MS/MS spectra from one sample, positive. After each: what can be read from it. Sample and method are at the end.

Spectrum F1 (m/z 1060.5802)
1026.526  100
1043.551  92 C48H75N12O14+
1009.501  50
992.483  45
638.388  42
1027.523  33
1044.556  30
801.452  29
1008.518  28
1025.539  28 C48H73N12O13+
932.518  23
212.103  23 C9H14N3O3+
915.494  22
621.360  21
1010.502  20
991.486  18
815.432  18 C39H59N8O11+
323.135  17
427.292  16
974.470  14 C42H64N13O14+
993.474  14
975.450  14
617.366  13
604.336  13
998.532  13 C47H72N11O13+
389.146  13
670.350  12
299.135  12 C12H19N4O5+
Call: C48H78N13O14+; most likely C48H74N12O14 as [M+NH4]+. No structure assigned. Confidence 0.81. RT = 319 s

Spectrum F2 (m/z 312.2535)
312.253  100 precursor
215.083  55
109.101  54 C8H13+
159.021  52
223.206  49 C15H27O+
237.112  46
123.117  45 C9H15+
135.117  44 C10H15+
149.133  40 C11H17+
205.195  35 C15H25+
121.101  33 C9H13+
266.248  26 C17H32NO+
209.117  25
238.115  20
107.085  16 C8H11+
123.081  14 C8H11O+
137.132  12 C10H17+
163.148  11 C12H19+
210.121  9
255.122  6
111.117  6 C8H15+
111.081  6 C7H11O+
123.042  6
137.096  5 C9H13O+
155.107  5 C9H15O2+
216.087  5
256.126  5
113.060  5 C6H9O2+
Call: C18H34NO3+; most likely C18H33NO3 as [M+H]+. No structure assigned. Confidence 0.85. RT = 363 s

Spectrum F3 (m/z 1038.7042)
467.348  100
441.271  87
227.176  68 C12H23N2O2+
354.264  66
685.450  48
328.187  35 C15H26N3O5+
199.181  30 C11H23N2O+
580.432  24
352.248  23 C20H34NO4+
395.265  20
342.202  19 C16H28N3O5+
469.328  19
554.355  18
442.274  18
229.119  18 C10H17N2O4+
353.252  17 C13H33N6O5+
466.336  16 C19H44N7O6+
465.332  16
582.411  16
245.186  15 C12H25N2O3+
468.352  15
201.123  15 C9H17N2O3+
451.317  14
326.244  14 C17H32N3O3+
455.287  12
686.453  11
423.261  10
667.439  10
Call: Tentatively CC(C)CCCCCCCCCCCC(=O)NC(CCC(=O)O)C(=O)NC(CC(C)C)C(=O)NC(CC(C)C)C(=O)NC(C(=O)NC(CC(=O)O)C(=O)NC(CC(C)C)C(=O)NC(CC(C)C)C(=O)O)C(C)C or a related isomer (C53H95N7O13, [M+H]+). Class: Carboxylic acids and derivatives. Confidence 0.51. RT = 499 s

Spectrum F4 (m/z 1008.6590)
441.271  100
227.176  81 C12H23N2O2+
455.312  61
328.187  60 C15H26N3O5+
469.327  47
199.181  44 C11H23N2O+
685.450  41
568.397  37
338.233  36 C19H32NO4+
395.265  36
342.202  35 C16H28N3O5+
356.244  34
342.227  33 C18H32NO5+
437.301  33
201.123  32 C9H17N2O3+
324.217  31
671.435  31
229.119  29 C10H17N2O4+
423.260  26
554.353  23
451.317  22
582.411  21
413.277  18 C20H37N4O5+
326.243  15 C17H32N3O3+
213.160  15 C11H21N2O2+
526.361  15
231.171  14 C11H23N2O3+
185.165  14 C10H21N2O+
Call: Likely Surfactin A, CC(C)CCCCCCCC1CC(=O)NC(CCC(=O)O)C(=O)NC(CC(C)C)C(=O)NC(CC(C)C)C(=O)NC(C(C)C)C(=O)NC(CC(=O)O)C(=O)NC(CC(C)C)C(=O)NC(CC(C)C)C(=O)O1 or a close isomer (C51H89N7O13, [M+H]+). Confidence 0.83. RT = 503 s.
Chance of each structure for C51H89N7O13 [M+H]+: 12% Surfactin A, CC(C)CCCCCCCC1CC(=O)NC(CCC(=O)O)C(=O)NC(CC(C)C)C(=O)NC(CC(C)C)C(=O)NC(C(C)C)C(=O)NC(CC(=O)O)C(=O)NC(CC(C)C)C(=O)NC(CC(C)C)C(=O)O1; 7% CCC(C)CCCCCCC1CC(=O)NC(CCC(=O)O)C(=O)NC(CC(C)C)C(=O)NC(CC(C)C)C(=O)NC(C(C)C)C(=O)NC(CC(=O)O)C(=O)NC(CC(C)C)C(=O)NC(CC(C)C)C(=O)O1; 5% CCC(C)C1NC(=O)C(CC(C)C)NC(=O)C(CC(=O)O)NC(=O)C(C(C)C)NC(=O)C(CC(C)C)NC(=O)C(CC(C)C)NC(=O)C(CCC(=O)O)NC(=O)CC(CCCCCCCC(C)C)OC1=O; 76% something else

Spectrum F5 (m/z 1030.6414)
1030.642  100 precursor
707.432  25
786.463  17
917.554  10 C45H78N6NaO12+
708.437  6
787.461  5
463.254  3
594.350  3
918.561  2
714.477  2
105.090  1 C5H13O2+
323.131  1
555.480  1
193.898  1
450.469  1 C30H60NO+
343.036  1
123.080  1 C8H11O+
132.010  1
505.006  1
334.016  1
450.123  1
228.897  1
140.878  1
197.901  1
101.912  1
Call: Tentatively Digyalipopeptide A, CC(C)CCCCCCCCCC1CC(=O)NC(CCC(=O)O)C(=O)NC(C(C)C)C(=O)NC(CC(=O)O)C(=O)NC(CC(C)C)C(=O)NC(C(C)C)C(=O)NC(CC(C)C)C(=O)NC(C(C)C)C(=O)O1 or a related isomer (C51H89N7O13, [M+Na]+). Another ion of the same compound would help confirm this. Confidence 0.51. RT = 479 s

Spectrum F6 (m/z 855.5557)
425.276  100
312.192  85
294.182  70 C15H24N3O3+
494.298  70
476.288  64
524.345  47
607.382  44
181.097  39 C9H13N2O2+
381.214  33
363.203  31
397.281  30
199.108  25 C9H15N2O3+
506.333  19
655.439  18 C32H59N6O8+
512.307  17
407.265  16
496.350  16
399.223  13
426.279  12
227.176  11 C12H23N2O2+
593.365  11
525.347  11
589.370  10
625.392  10 C30H53N6O8+
477.291  9
495.301  9
326.245  9 C17H32N3O3+
201.123  8 C9H17N2O3+
Call: Ion formula probably C41H75N8O11+. Confidence 0.77. RT = 269 s

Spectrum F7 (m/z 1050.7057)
441.271  100
227.176  95 C12H23N2O2+
497.359  76
384.274  65 C21H38NO5+
366.264  65
685.449  60
328.187  54
479.349  53
342.203  52
199.180  44 C11H23N2O+
610.443  44
395.266  42
201.123  37 C9H17N2O3+
229.118  35 C10H17N2O4+
455.286  34
245.186  32 C12H25N2O3+
554.355  27
423.259  23 C20H39O9+
360.213  22
592.433  19
667.438  17
326.244  17 C17H32N3O3+
526.360  15
686.453  13
709.508  13
296.197  12 C15H26N3O3+
243.134  11 C11H19N2O4+
413.276  11
Call: Likely Surfactin D, CC(C)CCCCCCCCCCC1CC(=O)NC(CCC(=O)O)C(=O)NC(CC(C)C)C(=O)NC(CC(C)C)C(=O)NC(C(C)C)C(=O)NC(CC(=O)O)C(=O)NC(CC(C)C)C(=O)NC(CC(C)C)C(=O)O1 or a close isomer (C54H95N7O13, [M+H]+). Class: Peptidomimetics. Confidence 0.90. RT = 518 s.
Chance of each structure for C54H95N7O13 [M+H]+: 5% Surfactin D, CC(C)CCCCCCCCCCC1CC(=O)NC(CCC(=O)O)C(=O)NC(CC(C)C)C(=O)NC(CC(C)C)C(=O)NC(C(C)C)C(=O)NC(CC(=O)O)C(=O)NC(CC(C)C)C(=O)NC(CC(C)C)C(=O)O1; 4% CCCCCCCCCCCCCC1CC(=O)NC(CCC(=O)O)C(=O)NC(CC(C)C)C(=O)NC(CC(C)C)C(=O)NC(C(C)C)C(=O)NC(CC(=O)O)C(=O)NC(CC(C)C)C(=O)NC(CC(C)C)C(=O)O1 (in silico); 4% CCCC1NC(=O)C(CCC(=O)O)NC(=O)CC(CCCCCCCCCCCC(C)C)OC(=O)C(C(C)C)NC(=O)C(CC(C)C)NC(=O)C(CC(=O)O)NC(=O)C(CC(C)C)NC(=O)C(CC(C)C)NC1=O; 87% something else

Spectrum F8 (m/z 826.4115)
826.412  100 precursor
697.369  10 C37H50N6NaO6+
626.332  4
725.364  3
782.422  3 C41H57N7NaO7+
698.371  2
726.369  1
808.401  1 C42H55N7NaO8+
783.424  1
654.329  1
555.259  1
627.336  1
743.375  1
798.419  1 C41H57N7NaO8+
529.242  1
Call: Likely CC=C1NC(=O)C(C)NC(=O)C(C(C)C)NC(=O)C(NC(=O)C(Cc2ccccc2)NC(=O)C(CC(C)C)NC(=O)C(Cc2ccccc2)NC(C)=O)C(C)OC1=O or a close isomer (C42H57N7O9, [M+Na]+). Confidence 0.70. RT = 387 s.
Chance of each structure for C42H57N7O9 [M+Na]+: 70% CC=C1NC(=O)C(C)NC(=O)C(C(C)C)NC(=O)C(NC(=O)C(Cc2ccccc2)NC(=O)C(CC(C)C)NC(=O)C(Cc2ccccc2)NC(C)=O)C(C)OC1=O; 30% something else

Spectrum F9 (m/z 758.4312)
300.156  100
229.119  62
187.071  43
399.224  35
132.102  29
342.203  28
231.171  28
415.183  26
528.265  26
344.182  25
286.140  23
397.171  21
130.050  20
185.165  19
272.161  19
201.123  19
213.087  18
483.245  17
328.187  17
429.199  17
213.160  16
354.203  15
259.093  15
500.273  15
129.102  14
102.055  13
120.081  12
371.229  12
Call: Fragments with one fitting formula: 132.102 C6H14NO2+, 130.050 C5H8NO3+, 102.055 C4H8NO2+. No formula scored well. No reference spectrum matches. RT = 205 s

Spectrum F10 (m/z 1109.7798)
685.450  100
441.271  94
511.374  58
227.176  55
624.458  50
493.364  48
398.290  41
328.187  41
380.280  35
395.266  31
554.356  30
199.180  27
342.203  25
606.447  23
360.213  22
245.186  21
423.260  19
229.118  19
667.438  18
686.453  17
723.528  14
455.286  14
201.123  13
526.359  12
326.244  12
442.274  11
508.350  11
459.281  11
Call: No formula scored well. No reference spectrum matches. RT = 522 s

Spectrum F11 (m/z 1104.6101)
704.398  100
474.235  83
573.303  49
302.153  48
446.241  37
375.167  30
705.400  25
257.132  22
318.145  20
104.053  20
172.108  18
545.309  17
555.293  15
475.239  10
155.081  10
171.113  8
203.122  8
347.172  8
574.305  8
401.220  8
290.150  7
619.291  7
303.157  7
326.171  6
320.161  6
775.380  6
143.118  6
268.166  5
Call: Fragments with one fitting formula: 172.108 C7H14N3O2+, 171.113 C8H15N2O2+, 155.081 C7H11N2O2+, 143.118 C7H15N2O+. No formula scored well. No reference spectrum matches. RT = 258 s

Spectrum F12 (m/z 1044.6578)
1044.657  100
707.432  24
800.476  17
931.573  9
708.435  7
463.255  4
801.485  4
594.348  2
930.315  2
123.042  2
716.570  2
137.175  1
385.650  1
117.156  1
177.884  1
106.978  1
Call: Likely Surfactin, CCCCCCCCCCCC1CC(=O)NC(CCC(=O)O)C(=O)NC(CC(C)C)C(=O)NC(CC(C)C)C(=O)NC(C(C)C)C(=O)NC(CC(=O)O)C(=O)NC(CC(C)C)C(=O)NC(CC(C)C)C(=O)O1 or a close isomer (C52H91N7O13, [M+Na]+). Class: Peptidomimetics. A better scan would help confirm this. Confidence 0.79. RT = 488 s.
Chance of each structure for C52H91N7O13 [M+Na]+: 20% Surfactin B, CC(C)CCCCCCCCC1CC(=O)NC(CCC(=O)O)C(=O)NC(CC(C)C)C(=O)NC(CC(C)C)C(=O)NC(C(C)C)C(=O)NC(CC(=O)O)C(=O)NC(CC(C)C)C(=O)NC(CC(C)C)C(=O)O1; 3% Surfactin, CCCCCCCCCCCC1CC(=O)NC(CCC(=O)O)C(=O)NC(CC(C)C)C(=O)NC(CC(C)C)C(=O)NC(C(C)C)C(=O)NC(CC(=O)O)C(=O)NC(CC(C)C)C(=O)NC(CC(C)C)C(=O)O1; 77% something else

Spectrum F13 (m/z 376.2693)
106.050  100 C3H8NO3+
340.249  23 C19H34NO4+
120.066  15
322.238  8 C19H32NO3+
217.195  5 C16H25+
235.206  5 C16H27O+
102.055  4
341.252  4
294.243  3
130.065  3
121.101  2
135.117  2
107.053  2
109.101  2
Call: C19H38NO6+; most likely C19H37NO6 as [M+H]+. No structure assigned. Confidence 0.87. RT = 248 s

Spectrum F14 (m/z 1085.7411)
483.343  100
370.259  63
441.271  60
596.428  47
227.176  28 C12H23N2O2+
699.465  20
328.186  13 C15H26N3O5+
484.348  12
597.431  10
442.274  8
371.263  8
695.494  8
465.332  8 C26H45N2O5+
455.286  8
342.203  8
352.249  7
554.355  7
199.181  7 C11H23N2O+
229.119  7 C10H17N2O4+
259.202  6 C13H27N2O3+
326.244  6 C17H32N3O3+
395.265  6
423.260  5
700.467  5
374.229  5
473.296  4
342.263  4
681.456  4
Call: Ion formula probably C54H101N8O14+. Another ion of the same compound would help confirm this. Confidence 0.61. RT = 495 s

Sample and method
Sample origin: Roseateles sp. YR242
MS platform: Q Exactive
Extract: methanol-water (1:1)
Method: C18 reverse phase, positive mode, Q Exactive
Strain: Roseateles sp. YR242
Material: culture supernatant
Medium: R2A
Dataset: Populus trees 153 microbial isolates
Keywords: Populus tree, Plant-microbiome
